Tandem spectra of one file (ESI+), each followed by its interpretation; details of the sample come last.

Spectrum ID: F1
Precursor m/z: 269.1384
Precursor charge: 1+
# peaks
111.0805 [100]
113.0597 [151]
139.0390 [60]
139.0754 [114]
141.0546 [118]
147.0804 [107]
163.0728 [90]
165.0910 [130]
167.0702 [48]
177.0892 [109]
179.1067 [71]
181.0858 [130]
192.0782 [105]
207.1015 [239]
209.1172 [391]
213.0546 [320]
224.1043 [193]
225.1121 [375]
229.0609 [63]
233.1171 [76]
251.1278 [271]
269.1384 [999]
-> [M+H]+ of C14H20O5; a weak lead is COc1cc(C(C)=CC(C)(O)C(C)O)oc(=O)c1C or something close to it. Confidence 0.50. It comes off at 3.6 min.
Fragment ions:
  269.1384: C14H21O5+ precursor
  251.1278: C14H19O4+ (loss of H2O)
  233.1171: C14H17O3+ (loss of 2 H2O)
  225.1121: C12H17O4+ (loss of C2H4O)
  224.1043: C12H16O4+•
  209.1172: C12H17O3+ (loss of C2H4O2)
  207.1015: C12H15O3+ (loss of C2H6O2)
  192.0782: C11H12O3+•
  181.0858: C10H13O3+ (loss of C4H8O2)
  179.1067: C11H15O2+ (loss of C3H6O3)
  167.0702: C9H11O3+ (loss of C5H10O2)
  165.0910: C10H13O2+ (loss of C4H8O3)
  147.0804: C10H11O+ (loss of C4H10O4)
  141.0546: C7H9O3+ (loss of C7H12O2)
  139.0754: C8H11O2+ (loss of C6H10O3)
  139.0390: C7H7O3+ (loss of C7H14O2)
  113.0597: C6H9O2+ (loss of C8H12O3)
  111.0805: C7H11O+ (loss of C7H10O4)
Chance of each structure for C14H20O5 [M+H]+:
  COc1cc(C(C)=CC(C)(O)C(C)O)oc(=O)c1C: 19%
  something else: 81%

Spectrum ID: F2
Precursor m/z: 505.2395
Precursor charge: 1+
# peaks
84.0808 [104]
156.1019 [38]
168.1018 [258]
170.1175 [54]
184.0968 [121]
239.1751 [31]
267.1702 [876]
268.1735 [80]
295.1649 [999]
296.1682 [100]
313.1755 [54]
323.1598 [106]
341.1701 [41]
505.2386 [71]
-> Tentative formulas, best first: C22H37N2O11+ (86% of fragment height); C23H41N2O6S2+ (94% of fragment height). If right, neutral C22H36N2O11, [M+H]+. If C22H37N2O11+: fragments: 341.1701 C16H25N2O6+, 323.1598 C16H23N2O5+, 313.1755 C15H25N2O5+, 295.1649 C15H23N2O4+, 267.1702 C14H23N2O3+, 184.0968 C9H14NO3+, 170.1175 C9H16NO2+, 168.1018 C9H14NO2+, 84.0808 C5H10N+. It comes off at 3.6 min.

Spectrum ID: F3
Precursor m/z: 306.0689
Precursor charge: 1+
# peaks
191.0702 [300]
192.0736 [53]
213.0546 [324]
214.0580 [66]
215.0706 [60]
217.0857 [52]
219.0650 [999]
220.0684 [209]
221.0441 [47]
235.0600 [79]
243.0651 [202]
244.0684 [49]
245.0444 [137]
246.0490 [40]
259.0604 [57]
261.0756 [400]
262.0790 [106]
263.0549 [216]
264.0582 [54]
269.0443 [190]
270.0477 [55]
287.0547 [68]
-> C15H13O7+; most likely C15H12O7 as [M+H]+. No structure assigned. What was isolated is the M+1 isotope of that ion. Confidence 0.79. It comes off at 3.6 min.

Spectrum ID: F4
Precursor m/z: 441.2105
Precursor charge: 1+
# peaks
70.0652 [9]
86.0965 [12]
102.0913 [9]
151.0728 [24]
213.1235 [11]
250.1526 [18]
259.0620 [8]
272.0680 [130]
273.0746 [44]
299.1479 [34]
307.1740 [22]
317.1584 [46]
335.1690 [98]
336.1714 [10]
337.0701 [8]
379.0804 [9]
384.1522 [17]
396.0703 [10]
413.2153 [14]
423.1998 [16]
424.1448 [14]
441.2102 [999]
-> C21H30N4NaO5+; most likely C21H30N4O5 as [M+Na]+. No structure assigned. Confidence 0.77. It comes off at 3.7 min.
Fragment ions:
  441.2102: C21H30N4NaO5+ precursor
  423.1998: C21H28N4NaO4+ (loss of H2O)
  413.2153: C20H30N4NaO4+ (loss of CO)
  384.1522: C18H23N3NaO5+ (loss of C3H7N)
  335.1690: C14H24N4NaO4+ (loss of C7H6O)
  317.1584: C14H22N4NaO3+ (loss of C7H8O2)
  307.1740: C13H24N4NaO3+ (loss of C8H6O2)
  299.1479: C14H20N4NaO2+ (loss of C7H10O3)
  273.0746: C13H11N3O4+•
  272.0680: C15H12O5+•
  250.1526: C11H21N3NaO2+ (loss of C10H9NO3)
  213.1235: C10H17N2O3+
  151.0728: C7H12NaO2+
  102.0913: C5H12NO+
  86.0965: C5H12N+
  70.0652: C4H8N+

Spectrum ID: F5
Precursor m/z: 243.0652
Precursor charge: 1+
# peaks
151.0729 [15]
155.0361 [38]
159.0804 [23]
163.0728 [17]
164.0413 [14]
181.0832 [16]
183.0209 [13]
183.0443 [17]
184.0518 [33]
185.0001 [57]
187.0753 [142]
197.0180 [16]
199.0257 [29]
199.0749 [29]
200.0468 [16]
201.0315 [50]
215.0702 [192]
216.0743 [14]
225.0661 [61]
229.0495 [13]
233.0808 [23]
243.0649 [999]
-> Composition C14H11O4+; not identified further. This scan alone may not settle the call. Confidence 0.91. It comes off at 3.7 min.
Fragment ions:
  243.0649: C14H11O4+ precursor
  229.0495: C13H9O4+ (loss of CH2)
  215.0702: C13H11O3+ (loss of CO)
  199.0749: C13H11O2+ (loss of CO2)
  187.0753: C12H11O2+ (loss of C2O2)
  184.0518: C12H8O2+•
  183.0443: C12H7O2+ (loss of C2H4O2)
  159.0804: C11H11O+ (loss of C3O3)

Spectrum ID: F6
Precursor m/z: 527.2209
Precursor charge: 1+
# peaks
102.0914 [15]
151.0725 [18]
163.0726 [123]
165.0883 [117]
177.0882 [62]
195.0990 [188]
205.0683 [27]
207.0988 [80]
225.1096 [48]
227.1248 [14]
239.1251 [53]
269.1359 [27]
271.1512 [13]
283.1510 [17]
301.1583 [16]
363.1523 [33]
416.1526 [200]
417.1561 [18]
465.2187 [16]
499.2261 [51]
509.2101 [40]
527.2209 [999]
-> Neutral losses: H2O to 509.2101, CO to 499.2261. Low-mass fragments fit 102.0914 C5H12NO+. It comes off at 3.7 min.

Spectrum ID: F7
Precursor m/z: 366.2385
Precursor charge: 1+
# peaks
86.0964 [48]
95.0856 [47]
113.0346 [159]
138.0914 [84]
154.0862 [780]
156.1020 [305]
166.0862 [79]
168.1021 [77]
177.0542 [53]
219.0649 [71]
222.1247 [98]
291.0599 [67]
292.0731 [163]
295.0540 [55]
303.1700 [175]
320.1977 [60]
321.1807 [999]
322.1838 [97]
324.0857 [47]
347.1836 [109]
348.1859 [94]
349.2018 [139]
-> Tentative formulas, best first: C19H32N3O4+ (67% of fragment height). Neutral losses: C2H7N to 321.1807. Low-mass fragments fit 168.1021 C9H14NO2+, 156.1020 C8H14NO2+, 154.0862 C8H12NO2+, 138.0914 C8H12NO+, 113.0346 C4H5N2O2+. It comes off at 3.7 min.

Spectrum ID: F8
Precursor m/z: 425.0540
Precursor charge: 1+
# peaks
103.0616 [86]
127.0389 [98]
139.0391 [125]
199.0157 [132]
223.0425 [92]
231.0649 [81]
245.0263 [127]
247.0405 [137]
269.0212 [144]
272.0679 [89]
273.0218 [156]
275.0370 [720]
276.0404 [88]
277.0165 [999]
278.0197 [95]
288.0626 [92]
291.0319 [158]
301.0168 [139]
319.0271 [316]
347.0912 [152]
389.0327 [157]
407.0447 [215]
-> Neutral losses: H2O to 407.0447, 2 H2O to 389.0327. Low-mass fragments fit 139.0391 C7H7O3+, 127.0389 C6H7O3+. It comes off at 3.6 min.

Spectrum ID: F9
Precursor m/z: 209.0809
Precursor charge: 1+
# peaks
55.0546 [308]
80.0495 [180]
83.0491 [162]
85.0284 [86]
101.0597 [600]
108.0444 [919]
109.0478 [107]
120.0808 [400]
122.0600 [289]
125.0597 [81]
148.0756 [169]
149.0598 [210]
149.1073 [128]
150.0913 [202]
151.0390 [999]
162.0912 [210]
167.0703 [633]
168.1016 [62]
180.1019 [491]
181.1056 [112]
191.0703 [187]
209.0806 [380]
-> Neutral losses: H2O to 191.0703, C2H2O to 167.0703, C2H4O2 to 149.0598. Low-mass fragments fit 125.0597 C7H9O2+, 101.0597 C5H9O2+, 85.0284 C4H5O2+, 83.0491 C5H7O+, 80.0495 C5H6N+, 55.0546 C4H7+. It comes off at 3.7 min.

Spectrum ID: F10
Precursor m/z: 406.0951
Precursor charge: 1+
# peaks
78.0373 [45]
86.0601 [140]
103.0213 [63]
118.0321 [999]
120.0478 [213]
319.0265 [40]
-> Tentative composition C19H20NO7S+. Confidence 0.68. It comes off at 3.6 min.
Fragment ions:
  319.0265: C15H11O6S+ (loss of C4H9NO)
  120.0478: C4H10NOS+
  118.0321: C4H8NOS+
  103.0213: C4H7OS+
  86.0601: C4H8NO+
  78.0373: C2H8NS+

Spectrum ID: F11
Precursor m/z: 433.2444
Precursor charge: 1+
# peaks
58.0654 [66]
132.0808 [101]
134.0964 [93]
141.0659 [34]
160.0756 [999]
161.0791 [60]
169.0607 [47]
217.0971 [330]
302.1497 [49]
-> Tentative composition C22H33N4O5+. Confidence 0.67. It comes off at 3.7 min.
Fragment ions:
  302.1497: C16H20N3O3+ (loss of C6H13NO2)
  217.0971: C12H13N2O2+
  169.0607: C7H9N2O3+
  160.0756: C10H10NO+
  134.0964: C9H12N+
  132.0808: C9H10N+
  58.0654: C3H8N+
Chance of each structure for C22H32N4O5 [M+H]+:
  CC(C)CC1NC(=O)C(C)N(C)C(=O)CNC(=O)C(C(O)c2ccccc2)N(C)C1=O: 22%
  something else: 78%

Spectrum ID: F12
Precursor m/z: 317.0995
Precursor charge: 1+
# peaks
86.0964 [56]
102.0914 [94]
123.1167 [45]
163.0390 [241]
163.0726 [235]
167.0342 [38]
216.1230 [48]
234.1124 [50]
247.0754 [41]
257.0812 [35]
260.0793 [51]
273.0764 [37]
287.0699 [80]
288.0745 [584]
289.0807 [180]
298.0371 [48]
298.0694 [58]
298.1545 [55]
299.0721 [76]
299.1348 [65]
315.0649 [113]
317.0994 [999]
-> Tentative composition C15H18NaO6+. This ion alone may not settle the call. It comes off at 3.7 min.

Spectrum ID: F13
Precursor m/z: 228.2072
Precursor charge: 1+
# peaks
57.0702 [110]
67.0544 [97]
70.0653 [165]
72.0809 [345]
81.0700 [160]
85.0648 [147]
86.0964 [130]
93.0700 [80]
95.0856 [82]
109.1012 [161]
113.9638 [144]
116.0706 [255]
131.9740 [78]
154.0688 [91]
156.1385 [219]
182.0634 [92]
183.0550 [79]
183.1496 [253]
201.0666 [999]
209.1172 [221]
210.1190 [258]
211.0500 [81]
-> Composition C12H26N3O+; not identified further. This scan alone may not settle the call. It comes off at 3.6 min.

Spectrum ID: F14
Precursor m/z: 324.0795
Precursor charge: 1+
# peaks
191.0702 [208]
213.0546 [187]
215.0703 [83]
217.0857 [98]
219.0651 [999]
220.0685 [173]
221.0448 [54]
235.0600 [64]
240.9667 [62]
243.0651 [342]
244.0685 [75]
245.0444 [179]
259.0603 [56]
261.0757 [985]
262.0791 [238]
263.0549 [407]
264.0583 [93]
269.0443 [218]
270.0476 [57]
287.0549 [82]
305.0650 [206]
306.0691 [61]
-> Likely calcium adduct ion: CaC10H22NO6S+. Confidence 0.68. It comes off at 3.7 min.

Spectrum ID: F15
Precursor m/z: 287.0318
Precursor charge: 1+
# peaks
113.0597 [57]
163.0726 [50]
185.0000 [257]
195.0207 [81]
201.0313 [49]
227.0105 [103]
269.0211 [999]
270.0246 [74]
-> C13H12KO5+; most likely C13H12O5 as [M+K]+. No structure assigned. This ion alone may not settle the call. Confidence 0.80. It comes off at 3.7 min.
Fragment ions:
  269.0211: C13H10KO4+ (loss of H2O)
  227.0105: C11H8KO3+ (loss of C2H4O2)
  201.0313: C10H10KO2+ (loss of C3H2O3)
  195.0207: C11H8KO+ (loss of C2H4O4)
  185.0000: C9H6KO2+ (loss of C4H6O3)
  113.0597: C6H9O2+ (loss of C7H3KO3)

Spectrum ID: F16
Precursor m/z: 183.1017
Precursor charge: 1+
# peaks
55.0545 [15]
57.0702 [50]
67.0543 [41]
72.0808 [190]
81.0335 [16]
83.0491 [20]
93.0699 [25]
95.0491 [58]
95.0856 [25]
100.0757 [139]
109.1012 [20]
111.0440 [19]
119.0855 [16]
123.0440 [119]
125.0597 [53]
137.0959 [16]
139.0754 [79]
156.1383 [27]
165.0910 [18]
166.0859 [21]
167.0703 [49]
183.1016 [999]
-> Composition C10H15O3+; not identified further. Confidence 0.98. It comes off at 3.6 min.
Fragment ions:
  183.1016: C10H15O3+ precursor
  167.0703: C9H11O3+ (loss of CH4)
  165.0910: C10H13O2+ (loss of H2O)
  139.0754: C8H11O2+ (loss of C2H4O)
  137.0959: C9H13O+ (loss of CH2O2)
  125.0597: C7H9O2+ (loss of C3H6O)
  123.0440: C7H7O2+ (loss of C3H8O)
  119.0855: C9H11+ (loss of CH2O2 + H2O)
  111.0440: C6H7O2+ (loss of C4H8O)
  109.1012: C8H13+ (loss of C2H2O3)
  95.0856: C7H11+ (loss of C3H4O3)
  95.0491: C6H7O+ (loss of C4H8O2)
  93.0699: C7H9+ (loss of C3H6O3)
  83.0491: C5H7O+ (loss of C5H8O2)
  81.0335: C5H5O+ (loss of C5H10O2)
  67.0543: C5H7+ (loss of C5H8O3)
  57.0702: C4H9+ (loss of C6H6O3)
  55.0545: C4H7+ (loss of C6H8O3)

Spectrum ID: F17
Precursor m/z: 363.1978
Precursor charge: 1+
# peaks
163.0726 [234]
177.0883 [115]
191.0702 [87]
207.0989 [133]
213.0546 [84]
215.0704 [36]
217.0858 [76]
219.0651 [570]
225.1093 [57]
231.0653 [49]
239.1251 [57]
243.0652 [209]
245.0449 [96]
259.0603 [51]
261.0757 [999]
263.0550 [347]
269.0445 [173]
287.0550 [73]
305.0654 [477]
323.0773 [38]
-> Tentative composition C13H27N6O6+. This scan alone may not settle the call. Some main peaks are unassigned, so the spectrum may be mixed. It comes off at 3.6 min.

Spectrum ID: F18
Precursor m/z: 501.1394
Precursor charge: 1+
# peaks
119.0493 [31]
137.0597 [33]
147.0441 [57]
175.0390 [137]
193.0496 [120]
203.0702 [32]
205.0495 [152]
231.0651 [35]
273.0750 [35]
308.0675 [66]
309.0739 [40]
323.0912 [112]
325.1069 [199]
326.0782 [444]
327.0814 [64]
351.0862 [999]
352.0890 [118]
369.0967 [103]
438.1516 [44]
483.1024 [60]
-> C25H25O11+; most likely C25H24O11 as [M+H]+. No structure assigned. Confidence 0.75. It comes off at 3.7 min.
Fragment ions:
  369.0967: C20H17O7+ (loss of C5H8O4)
  351.0862: C20H15O6+ (loss of C5H10O5)
  326.0782: C18H14O6+•
  325.1069: C19H17O5+ (loss of C6H8O6)
  323.0912: C19H15O5+ (loss of C6H10O6)
  205.0495: C11H9O4+
  193.0496: C10H9O4+
  175.0390: C10H7O3+
  147.0441: C9H7O2+

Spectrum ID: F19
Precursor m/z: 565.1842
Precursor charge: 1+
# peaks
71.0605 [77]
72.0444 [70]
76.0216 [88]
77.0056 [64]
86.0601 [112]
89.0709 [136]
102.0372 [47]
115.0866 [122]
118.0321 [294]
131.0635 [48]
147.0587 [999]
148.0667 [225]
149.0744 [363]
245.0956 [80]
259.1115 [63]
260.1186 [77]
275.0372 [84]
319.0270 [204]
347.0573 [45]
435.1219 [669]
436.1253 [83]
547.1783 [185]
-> Low-mass fragments fit 115.0866 C5H11N2O+, 89.0709 C3H9N2O+, 86.0601 C4H8NO+, 72.0444 C3H6NO+, 71.0605 C3H7N2+. It comes off at 3.7 min.

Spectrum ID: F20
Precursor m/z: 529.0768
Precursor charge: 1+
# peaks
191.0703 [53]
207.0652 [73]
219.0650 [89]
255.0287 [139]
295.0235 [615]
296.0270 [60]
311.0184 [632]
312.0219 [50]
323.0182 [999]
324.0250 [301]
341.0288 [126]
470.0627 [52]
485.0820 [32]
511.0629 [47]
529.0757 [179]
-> Tentative composition C28H17O11+. This ion alone may not settle the call. Confidence 0.56. It comes off at 3.6 min.
Fragment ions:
  529.0757: C28H17O11+ precursor
  341.0288: C17H9O8+ (loss of C11H8O3)

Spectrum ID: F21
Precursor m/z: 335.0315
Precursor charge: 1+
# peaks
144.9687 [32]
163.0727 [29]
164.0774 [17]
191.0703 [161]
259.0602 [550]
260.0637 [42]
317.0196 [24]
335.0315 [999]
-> Tentative formulas, best first: C15H12O7P+ (52% of fragment height); C16H12ClO6+ (52% of fragment height). It comes off at 3.6 min.

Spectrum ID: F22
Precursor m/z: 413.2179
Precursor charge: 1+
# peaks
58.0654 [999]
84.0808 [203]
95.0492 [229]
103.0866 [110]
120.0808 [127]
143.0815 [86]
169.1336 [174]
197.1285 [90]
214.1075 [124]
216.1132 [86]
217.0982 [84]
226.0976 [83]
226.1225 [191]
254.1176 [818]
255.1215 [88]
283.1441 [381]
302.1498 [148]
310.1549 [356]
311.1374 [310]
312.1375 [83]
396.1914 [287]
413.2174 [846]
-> C22H29N4O4+; most likely C22H28N4O4 as [M+H]+. No structure assigned. Class: Carboxylic acids and derivatives. Confidence 0.85. It comes off at 3.6 min.
Fragment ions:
  413.2174: C22H29N4O4+ precursor
  396.1914: C22H26N3O4+ (loss of NH3)
  310.1549: C18H20N3O2+ (loss of C4H9NO2)
  302.1498: C16H20N3O3+ (loss of C6H9NO)
  283.1441: C17H19N2O2+ (loss of C5H10N2O2)
  254.1176: C16H16NO2+ (loss of C6H13N3O2)
  226.1225: C15H16NO+ (loss of C7H13N3O3)
  226.0976: C13H12N3O+ (loss of C9H17NO3)
  217.0982: C12H13N2O2+ (loss of C10H16N2O2)
  216.1132: C12H14N3O+ (loss of C10H15NO3)
  214.1075: C10H16NO4+ (loss of C12H13N3)
  197.1285: C10H17N2O2+
  169.1336: C9H17N2O+
  143.0815: C6H11N2O2+
  120.0808: C8H10N+
  103.0866: C4H11N2O+
  95.0492: C6H7O+
  84.0808: C5H10N+
  58.0654: C3H8N+

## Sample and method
Organism: Alternaria
Instrument: Q Exactive
Material: fungal culture extract
Time: 3 weeks
Method: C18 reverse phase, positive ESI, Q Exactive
Extract: ethyl acetate
Project: Chemical and Genetic Fungal Diversity
MassIVE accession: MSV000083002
